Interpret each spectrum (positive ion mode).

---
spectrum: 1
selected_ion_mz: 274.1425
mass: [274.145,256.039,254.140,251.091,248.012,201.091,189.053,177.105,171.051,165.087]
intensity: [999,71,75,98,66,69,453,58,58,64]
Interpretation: Tentative composition C16H20NO3+. This scan alone may not settle the call. Observed at 193 s.

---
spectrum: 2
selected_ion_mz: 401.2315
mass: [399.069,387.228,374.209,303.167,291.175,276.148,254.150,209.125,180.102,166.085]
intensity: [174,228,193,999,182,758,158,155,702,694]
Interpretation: No formula scored well. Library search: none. Observed at 202 s.

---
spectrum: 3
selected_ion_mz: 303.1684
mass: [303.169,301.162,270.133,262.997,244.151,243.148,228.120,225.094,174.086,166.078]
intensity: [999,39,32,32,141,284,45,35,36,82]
ann: ["C17H23N2O3+ (precursor)",null,null,null,null,"C15H19N2O+ (C2H4O2 lost)",null,null,null,null]
Interpretation: Likely formula C17H22N2O3 ([M+H]+, ion C17H23N2O3+). This scan alone may not settle the call. Confidence 0.74. Observed at 206 s.

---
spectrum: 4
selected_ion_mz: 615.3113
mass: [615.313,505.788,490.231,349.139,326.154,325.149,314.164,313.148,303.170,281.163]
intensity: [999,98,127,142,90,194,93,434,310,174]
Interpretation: Tentatively Urobilinogen, CCC1=C(C)C(Cc2[nH]c(Cc3[nH]c(CC4NC(=O)C(C)=C4CC)c(C)c3CCC(=O)O)c(CCC(=O)O)c2C)NC1=O (C33H44N4O6, [M+Na]+). This scan alone may not settle the call. Confidence 0.62. Observed at 223 s.
Ranked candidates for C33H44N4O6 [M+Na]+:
  Urobilinogen, CCC1=C(C)C(Cc2[nH]c(Cc3[nH]c(CC4NC(=O)C(C)=C4CC)c(C)c3CCC(=O)O)c(CCC(=O)O)c2C)NC1=O, p=62%
  CCC1=C(C)C(Cc2[nH]c(Cc3[nH]c(CC4NC(=O)C(CC)=C4C)c(C)c3CCC(=O)O)c(CCC(=O)O)c2C)NC1=O, p=8%
  other, p=30%

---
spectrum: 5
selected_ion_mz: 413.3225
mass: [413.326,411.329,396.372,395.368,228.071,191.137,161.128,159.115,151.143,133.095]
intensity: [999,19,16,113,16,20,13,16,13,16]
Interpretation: Tentative composition C22H46NaO5+. This ion alone may not settle the call. Observed at 302 s.

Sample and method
Species: Homo sapiens
MS platform: maXis
Study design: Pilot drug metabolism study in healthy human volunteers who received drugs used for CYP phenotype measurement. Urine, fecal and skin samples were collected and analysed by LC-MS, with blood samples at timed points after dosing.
Material: feces
Clinical group: healthy
Study: DrugMetabolism
Tags: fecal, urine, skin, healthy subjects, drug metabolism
